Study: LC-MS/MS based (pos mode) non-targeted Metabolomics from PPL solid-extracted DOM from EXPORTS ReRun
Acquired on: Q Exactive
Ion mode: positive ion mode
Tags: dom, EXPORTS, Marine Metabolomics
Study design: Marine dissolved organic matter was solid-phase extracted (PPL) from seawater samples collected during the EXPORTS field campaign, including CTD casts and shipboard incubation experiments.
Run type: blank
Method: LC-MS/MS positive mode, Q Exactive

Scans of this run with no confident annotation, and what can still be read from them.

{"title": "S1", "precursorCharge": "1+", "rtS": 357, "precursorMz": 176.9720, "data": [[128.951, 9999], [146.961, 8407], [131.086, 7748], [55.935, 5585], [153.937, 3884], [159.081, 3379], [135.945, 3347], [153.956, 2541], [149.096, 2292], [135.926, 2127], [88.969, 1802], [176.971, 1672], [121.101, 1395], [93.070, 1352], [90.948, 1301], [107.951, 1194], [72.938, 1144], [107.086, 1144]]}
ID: Likely inorganic or metal-containing ion. Estimated probability 0.80.

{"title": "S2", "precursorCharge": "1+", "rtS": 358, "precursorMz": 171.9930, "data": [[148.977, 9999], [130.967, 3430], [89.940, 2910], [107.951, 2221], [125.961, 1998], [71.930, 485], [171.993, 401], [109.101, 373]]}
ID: Likely inorganic or metal-containing ion. Estimated probability 0.80.

{"title": "S3", "precursorCharge": "1+", "rtS": 359, "precursorMz": 193.1588, "data": [[193.159, 9999, "C13H21O+ (precursor)"], [137.096, 6313, "C9H13O+ (loss of C4H8)"], [69.071, 5532, "C5H9+"], [123.081, 1815, "C8H11O+ (loss of C5H10)"], [95.086, 1227, "C7H11+ (loss of C6H10O)"], [109.102, 1034, "C8H13+ (loss of C5H8O)"], [119.086, 1002, "C9H11+ (loss of C4H10O)"], [175.149, 857, "C13H19+ (loss of H2O)"], [169.974, 800], [111.117, 725, "C8H15+ (loss of C5H6O)"], [121.101, 637, "C9H13+ (loss of C4H8O)"], [107.961, 592], [141.979, 535], [107.086, 531, "C8H11+ (loss of C5H10O)"], [81.071, 474, "C6H9+"], [97.065, 467, "C6H9O+ (loss of C7H12)"], [118.963, 419], [133.101, 392, "C10H13+ (loss of C3H8O)"]]}
ID: Tentatively Ionone, CC(=O)C=CC1C(C)=CCCC1(C)C (C13H20O, [M+H]+). Estimated probability 0.56.
Chance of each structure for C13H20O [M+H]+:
  Ionone, CC(=O)C=CC1C(C)=CCCC1(C)C: 56%
  Cycloionone, CC1=CC=C2C(C)(C)CCCC2(C)O1: 6%
  other: 38%

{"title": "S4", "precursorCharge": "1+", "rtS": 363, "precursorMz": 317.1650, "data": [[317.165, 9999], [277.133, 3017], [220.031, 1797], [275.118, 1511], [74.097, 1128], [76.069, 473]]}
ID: Mass differences fit C3H6 to 275.118. Small ions: 74.097 C4H12N+. No confident formula. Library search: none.

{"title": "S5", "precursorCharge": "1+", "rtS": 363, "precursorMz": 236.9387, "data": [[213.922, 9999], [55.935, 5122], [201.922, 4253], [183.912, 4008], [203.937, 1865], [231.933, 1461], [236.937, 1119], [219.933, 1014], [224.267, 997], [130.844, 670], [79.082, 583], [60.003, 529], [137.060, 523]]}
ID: Likely inorganic or metal-containing ion. Estimated probability 0.80.

{"title": "S6", "precursorCharge": "1+", "rtS": 368, "precursorMz": 442.3378, "data": [[59.050, 9999, "C3H7O+"], [117.091, 2610, "C6H13O2+"], [57.034, 976, "C3H5O+"], [175.132, 861], [74.097, 635], [211.212, 397], [264.013, 386]]}
ID: [M+NH4]+ of C21H44O8, probably PPG (7), CC(O)COC(C)COC(C)COC(C)COC(C)COC(C)COC(C)CO. Class: Organooxygen compounds. Estimated probability 0.84.
Chance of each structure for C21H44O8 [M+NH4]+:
  PPG (7), CC(O)COC(C)COC(C)COC(C)COC(C)COC(C)COC(C)CO: 84%
  CC(O)COCC(C)OCC(C)OCC(C)OCC(C)OCC(C)OCC(C)O: 3%
  other: 13%

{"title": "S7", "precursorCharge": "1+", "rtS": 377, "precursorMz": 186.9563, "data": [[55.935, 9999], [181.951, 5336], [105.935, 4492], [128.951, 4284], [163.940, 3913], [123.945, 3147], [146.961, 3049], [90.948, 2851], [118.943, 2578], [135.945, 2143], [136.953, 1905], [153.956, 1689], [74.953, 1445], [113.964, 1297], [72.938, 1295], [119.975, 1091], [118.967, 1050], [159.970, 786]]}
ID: Likely inorganic or metal-containing ion. Estimated probability 0.80.

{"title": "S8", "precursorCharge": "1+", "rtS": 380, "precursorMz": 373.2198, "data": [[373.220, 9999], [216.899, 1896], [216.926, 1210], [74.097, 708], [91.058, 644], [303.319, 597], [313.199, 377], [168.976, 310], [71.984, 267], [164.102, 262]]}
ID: Mass differences fit C2H4O2 to 313.199. Small ions: 74.097 C4H12N+. No confident formula. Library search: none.

{"title": "S9", "precursorCharge": "1+", "rtS": 385, "precursorMz": 260.2221, "data": [[260.222, 9999, "C14H30NO3+ (precursor)"], [88.076, 8236, "C4H10NO+"], [214.217, 6933, "C13H28NO+ (loss of CH2O2)"], [74.061, 3476, "C3H8NO+"], [57.071, 1528, "C4H9+"], [120.066, 1489, "C4H10NO3+"], [56.050, 832, "C3H6N+"], [242.212, 720, "C14H28NO2+ (loss of H2O)"], [102.055, 643, "C4H8NO2+"], [71.086, 487, "C5H11+"], [85.102, 382, "C6H13+"], [95.086, 379, "C7H11+"], [116.070, 344, "C5H10NO2+"], [58.066, 255], [71.933, 253]]}
ID: C14H30NO3+; most likely C14H29NO3 as [M+H]+. No structure assigned. Class: Carboxylic acids and derivatives. Estimated probability 0.99.
Chance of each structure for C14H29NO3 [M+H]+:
  CCCCCCCCCCN(CCO)CC(=O)O (in silico): 7%
  CCCCCCCCCCNC(C(=O)O)C(C)O: 4%
  other: 89%

{"title": "S10", "precursorCharge": "1+", "rtS": 390, "precursorMz": 257.0574, "data": [[159.080, 9999, "C11H11O+ (loss of H3PO4)"], [131.086, 7992, "C10H11+"], [144.057, 4023, "C10H8O+•"], [91.055, 3188, "C7H7+"], [131.050, 2392, "C9H7O+"], [169.076, 1921], [141.070, 1814, "C11H9+"], [117.070, 1138, "C9H9+"], [129.070, 1124, "C10H9+"], [116.062, 656], [115.054, 608], [212.200, 602]]}
ID: Best ion formula, uncertain: C11H14O5P+. Estimated probability 0.61.

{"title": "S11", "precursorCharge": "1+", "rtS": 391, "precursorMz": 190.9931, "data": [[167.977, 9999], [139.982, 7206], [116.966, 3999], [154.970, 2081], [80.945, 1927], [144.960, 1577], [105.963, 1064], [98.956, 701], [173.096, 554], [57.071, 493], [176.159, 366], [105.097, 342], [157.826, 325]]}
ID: Likely inorganic or metal-containing ion. Estimated probability 0.80.

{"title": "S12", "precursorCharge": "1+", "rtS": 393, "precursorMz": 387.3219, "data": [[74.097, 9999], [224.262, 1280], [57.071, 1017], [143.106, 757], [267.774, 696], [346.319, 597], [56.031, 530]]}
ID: Small ions: 74.097 C4H12N+. Candidate ion formulas, none certain: C21H43N2O4+ (46% of fragment height). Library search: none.

{"title": "S13", "precursorCharge": "1+", "rtS": 394, "precursorMz": 287.2694, "data": [[74.097, 9999, "C4H12N+"], [57.071, 1062, "C4H9+"], [119.772, 741], [73.225, 731], [153.746, 691], [74.428, 676], [58.829, 637], [142.602, 607], [62.881, 600], [152.252, 565], [52.810, 539]]}
ID: C16H35N2O2+; most likely C16H34N2O2 as [M+H]+. No structure assigned. Estimated probability 0.88.

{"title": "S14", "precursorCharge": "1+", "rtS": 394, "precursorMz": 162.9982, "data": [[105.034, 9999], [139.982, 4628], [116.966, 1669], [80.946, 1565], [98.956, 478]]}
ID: Likely inorganic or metal-containing ion. This scan alone may not settle the call. Estimated probability 0.78.

{"title": "S15", "precursorCharge": "1+", "rtS": 407, "precursorMz": 180.1748, "data": [[180.175, 9999, "C12H22N+ (precursor)"], [81.070, 1432, "C6H9+ (loss of C6H13N)"], [91.055, 1366, "C7H7+ (loss of C5H15N)"], [145.029, 1126], [93.070, 943, "C7H9+ (loss of C5H13N)"], [121.101, 810, "C9H13+ (loss of C3H9N)"], [79.055, 779, "C6H7+"], [107.049, 747], [135.044, 720], [174.985, 688], [107.086, 652, "C8H11+ (loss of C4H11N)"], [55.055, 625, "C4H7+"], [163.148, 576], [84.081, 548, "C5H10N+ (loss of C7H12)"], [110.097, 530, "C7H12N+ (loss of C5H10)"], [96.081, 521, "C6H10N+ (loss of C6H12)"], [119.049, 510], [105.034, 449]]}
ID: C12H22N+; most likely C12H21N as [M+H]+. No structure assigned. This scan alone may not settle the call. Estimated probability 0.70.

{"title": "S16", "precursorCharge": "1+", "rtS": 411, "precursorMz": 194.1177, "data": [[194.117, 9999, "C11H16NO2+ (precursor)"], [135.044, 8554, "C8H7O2+ (loss of C3H9N)"], [141.970, 3667], [58.066, 3391, "C3H8N+"], [170.973, 2607], [82.934, 834], [107.050, 439, "C7H7O+ (loss of C4H9NO)"], [50.901, 409]]}
ID: Tentatively (4-carboxyphenyl)methyl-trimethylazanium, C[N+](C)(C)Cc1ccc(C(=O)O)cc1 or a related isomer (C11H16NO2, [M]+). Estimated probability 0.51.
Chance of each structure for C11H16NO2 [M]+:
  (4-carboxyphenyl)methyl-trimethylazanium, C[N+](C)(C)Cc1ccc(C(=O)O)cc1: 33%
  (3-carboxyphenyl)methyl-trimethylazanium, C[N+](C)(C)Cc1cccc(C(=O)O)c1: 6%
  other: 61%

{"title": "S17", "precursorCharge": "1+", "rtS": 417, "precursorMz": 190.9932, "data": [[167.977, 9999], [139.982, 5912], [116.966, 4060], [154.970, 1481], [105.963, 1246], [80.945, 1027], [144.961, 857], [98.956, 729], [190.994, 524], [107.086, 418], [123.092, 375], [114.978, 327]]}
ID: Likely inorganic or metal-containing ion. Estimated probability 0.80.

{"title": "S18", "precursorCharge": "1+", "rtS": 447, "precursorMz": 383.3271, "data": [[74.097, 9999, "C4H12N+"], [196.170, 1255, "C12H22NO+"], [224.269, 1145], [57.071, 1053, "C4H9+"], [182.817, 624], [224.247, 587], [199.164, 586], [275.205, 582], [289.189, 573], [287.015, 561], [204.801, 521]]}
ID: Best ion formula, uncertain: C22H43N2O3+. Estimated probability 0.51.

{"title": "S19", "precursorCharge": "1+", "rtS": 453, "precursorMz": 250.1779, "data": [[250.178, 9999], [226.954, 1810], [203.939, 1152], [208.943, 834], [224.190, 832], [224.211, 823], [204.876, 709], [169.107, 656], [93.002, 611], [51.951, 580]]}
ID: The ion is C13H25NNaO2+. This ion alone may not settle the call.

{"title": "S20", "precursorCharge": "1+", "rtS": 454, "precursorMz": 275.2007, "data": [[275.201, 9999, "C18H27O2+ (precursor)"], [257.190, 2588], [131.085, 1915, "C10H11+"], [145.101, 1832, "C11H13+"], [229.195, 1439], [119.086, 1352, "C9H11+"], [247.205, 1304], [173.132, 1260, "C13H17+"], [91.055, 1248, "C7H7+"], [95.050, 1200, "C6H7O+"], [224.274, 1165], [105.033, 1138, "C7H5O+"], [81.070, 1128, "C6H9+"], [159.080, 1108], [69.071, 1045, "C5H9+"], [133.100, 1032], [173.095, 1027], [177.127, 1018]]}
ID: The ion is C18H27O2+. Estimated probability 1.00.

{"title": "S21", "precursorCharge": "1+", "rtS": 458, "precursorMz": 195.1017, "data": [[57.071, 9999, "C4H9+"], [138.066, 8121], [149.096, 5569, "C10H13O+ (loss of CH2O2)"], [139.039, 2042, "C7H7O3+ (loss of C4H8)"], [195.100, 2027, "C11H15O3+ (precursor)"], [121.101, 1597, "C9H13+ (loss of C2H2O3)"], [177.090, 1058], [93.070, 962, "C7H9+"], [109.959, 834], [81.070, 751, "C6H9+"], [70.066, 710], [79.054, 652, "C6H7+"], [136.048, 501]]}
ID: C11H15O3+; most likely C11H14O3 as [M+H]+. No structure assigned. Estimated probability 0.71.

{"title": "S22", "precursorCharge": "1+", "rtS": 466, "precursorMz": 343.2957, "data": [[240.232, 9999, "C15H30NO+"], [301.170, 1832], [224.276, 821], [183.175, 616, "C12H23O+"], [95.086, 454, "C7H11+"], [241.063, 441], [129.066, 425, "C5H9N2O2+"], [177.841, 416], [57.071, 402, "C4H9+"], [75.975, 397]]}
ID: The ion is C19H39N2O3+. Class: Carboxylic acids and derivatives. Estimated probability 1.00.
Chance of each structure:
  Lauramidopropyl betaine, CCCCCCCCCCCC(=O)NCCC[N+](C)(C)CC(=O)[O-] as [M+H]+: 30%
  acetyloxy-[3-(dodecanoylamino)propyl]-dimethylazanium, CCCCCCCCCCCC(=O)NCCC[N+](C)(C)OC(C)=O as [M]+: 5%
  other: 65%

{"title": "S23", "precursorCharge": "1+", "rtS": 467, "precursorMz": 314.2690, "data": [[74.097, 9999, "C4H12N+"], [57.071, 1896, "C4H9+"], [71.086, 1113, "C5H11+"], [202.181, 886, "C11H24NO2+"], [268.094, 828], [303.330, 756], [90.055, 563, "C3H8NO2+"], [239.867, 504]]}
ID: C18H36NO3+; most likely C18H35NO3 as [M+H]+. No structure assigned. Estimated probability 0.80.
Chance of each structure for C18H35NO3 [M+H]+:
  14-(butylamino)-14-oxotetradecanoic acid, CCCCNC(=O)CCCCCCCCCCCCC(=O)O: 9%
  CCN(CC)C(=O)CCCCCCCCCCCCC(=O)O (in silico): 5%
  other: 86%

{"title": "S24", "precursorCharge": "1+", "rtS": 467, "precursorMz": 385.3426, "data": [[74.097, 9999, "C4H12N+"], [57.071, 1178, "C4H9+"], [220.261, 1172], [220.235, 621], [205.017, 422], [303.336, 357], [313.812, 339], [101.970, 335], [359.021, 306]]}
ID: C22H45N2O3+; most likely C22H44N2O3 as [M+H]+. No structure assigned. Estimated probability 0.77.

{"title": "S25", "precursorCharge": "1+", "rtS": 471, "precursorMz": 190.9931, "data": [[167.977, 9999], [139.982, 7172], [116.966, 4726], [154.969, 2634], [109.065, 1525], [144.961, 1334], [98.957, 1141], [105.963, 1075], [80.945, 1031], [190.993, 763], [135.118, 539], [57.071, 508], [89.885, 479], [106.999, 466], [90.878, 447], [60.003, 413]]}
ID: Likely inorganic or metal-containing ion. Estimated probability 0.80.
